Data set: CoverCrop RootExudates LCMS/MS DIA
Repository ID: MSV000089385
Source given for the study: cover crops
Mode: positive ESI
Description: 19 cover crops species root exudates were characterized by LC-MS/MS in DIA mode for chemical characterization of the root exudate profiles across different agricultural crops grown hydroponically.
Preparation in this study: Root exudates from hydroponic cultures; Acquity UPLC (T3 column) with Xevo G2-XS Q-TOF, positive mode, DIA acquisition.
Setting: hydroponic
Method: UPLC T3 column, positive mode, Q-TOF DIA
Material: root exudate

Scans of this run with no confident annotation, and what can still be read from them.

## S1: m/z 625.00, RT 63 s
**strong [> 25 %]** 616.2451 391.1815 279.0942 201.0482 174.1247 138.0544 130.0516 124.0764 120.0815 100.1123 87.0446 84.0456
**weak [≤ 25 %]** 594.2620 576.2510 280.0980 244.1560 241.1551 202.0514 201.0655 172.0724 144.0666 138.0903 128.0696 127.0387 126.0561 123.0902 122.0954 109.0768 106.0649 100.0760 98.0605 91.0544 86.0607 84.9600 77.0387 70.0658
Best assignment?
Reads as inorganic or metal-containing ion. This scan alone may not settle the call. Confidence 0.78.

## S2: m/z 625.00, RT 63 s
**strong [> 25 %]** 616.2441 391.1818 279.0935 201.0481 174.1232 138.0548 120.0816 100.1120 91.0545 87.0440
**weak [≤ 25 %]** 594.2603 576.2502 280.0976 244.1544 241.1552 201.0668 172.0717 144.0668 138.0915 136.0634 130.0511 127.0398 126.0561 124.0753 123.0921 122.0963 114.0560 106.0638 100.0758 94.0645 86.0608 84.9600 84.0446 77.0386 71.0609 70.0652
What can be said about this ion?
Reads as inorganic or metal-containing ion. This scan alone may not settle the call. Confidence 0.78.

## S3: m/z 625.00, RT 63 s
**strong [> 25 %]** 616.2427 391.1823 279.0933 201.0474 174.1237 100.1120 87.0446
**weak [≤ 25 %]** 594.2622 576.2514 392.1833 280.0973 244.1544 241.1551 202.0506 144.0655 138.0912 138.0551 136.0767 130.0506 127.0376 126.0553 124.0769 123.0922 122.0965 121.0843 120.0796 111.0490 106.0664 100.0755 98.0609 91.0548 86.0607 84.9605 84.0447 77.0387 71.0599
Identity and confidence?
Reads as inorganic or metal-containing ion. This scan alone may not settle the call. Confidence 0.78.

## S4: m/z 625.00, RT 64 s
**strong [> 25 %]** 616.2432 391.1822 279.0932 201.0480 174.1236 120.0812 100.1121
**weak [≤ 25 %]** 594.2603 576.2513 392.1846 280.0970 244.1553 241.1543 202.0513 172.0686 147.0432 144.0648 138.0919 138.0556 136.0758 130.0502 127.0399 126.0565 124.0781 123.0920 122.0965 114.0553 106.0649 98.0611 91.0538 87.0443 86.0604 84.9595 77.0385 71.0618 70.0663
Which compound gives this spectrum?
Reads as inorganic or metal-containing ion. This scan alone may not settle the call. Confidence 0.78.

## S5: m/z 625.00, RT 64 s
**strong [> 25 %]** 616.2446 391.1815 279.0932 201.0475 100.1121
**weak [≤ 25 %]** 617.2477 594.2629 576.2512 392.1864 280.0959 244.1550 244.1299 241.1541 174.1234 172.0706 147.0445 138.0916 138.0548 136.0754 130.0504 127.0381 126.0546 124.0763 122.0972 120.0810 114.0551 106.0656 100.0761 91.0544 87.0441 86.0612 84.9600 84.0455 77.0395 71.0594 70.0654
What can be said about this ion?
Reads as inorganic or metal-containing ion. This scan alone may not settle the call. Confidence 0.78.

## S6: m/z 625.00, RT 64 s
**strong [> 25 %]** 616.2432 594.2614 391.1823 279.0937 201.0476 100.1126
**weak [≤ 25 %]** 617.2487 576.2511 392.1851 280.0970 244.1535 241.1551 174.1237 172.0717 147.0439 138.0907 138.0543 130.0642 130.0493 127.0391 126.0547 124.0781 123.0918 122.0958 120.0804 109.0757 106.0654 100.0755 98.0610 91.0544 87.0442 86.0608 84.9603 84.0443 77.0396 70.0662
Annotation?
Reads as inorganic or metal-containing ion. This scan alone may not settle the call. Confidence 0.78.

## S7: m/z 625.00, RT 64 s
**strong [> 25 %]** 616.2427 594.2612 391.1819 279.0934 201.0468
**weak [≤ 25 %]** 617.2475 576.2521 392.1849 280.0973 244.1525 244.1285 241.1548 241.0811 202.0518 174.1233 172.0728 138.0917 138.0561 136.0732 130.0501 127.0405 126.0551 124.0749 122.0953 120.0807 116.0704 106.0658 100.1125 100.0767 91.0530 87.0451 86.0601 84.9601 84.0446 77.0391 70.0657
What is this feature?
Reads as inorganic or metal-containing ion. This scan alone may not settle the call. Confidence 0.78.

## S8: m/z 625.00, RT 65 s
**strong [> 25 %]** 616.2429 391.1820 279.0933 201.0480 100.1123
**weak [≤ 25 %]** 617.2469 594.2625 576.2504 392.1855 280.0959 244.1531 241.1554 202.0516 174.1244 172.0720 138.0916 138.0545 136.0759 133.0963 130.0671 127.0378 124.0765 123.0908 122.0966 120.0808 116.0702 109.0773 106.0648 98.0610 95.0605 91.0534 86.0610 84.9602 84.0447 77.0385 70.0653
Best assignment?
Reads as inorganic or metal-containing ion. This scan alone may not settle the call. Confidence 0.78.
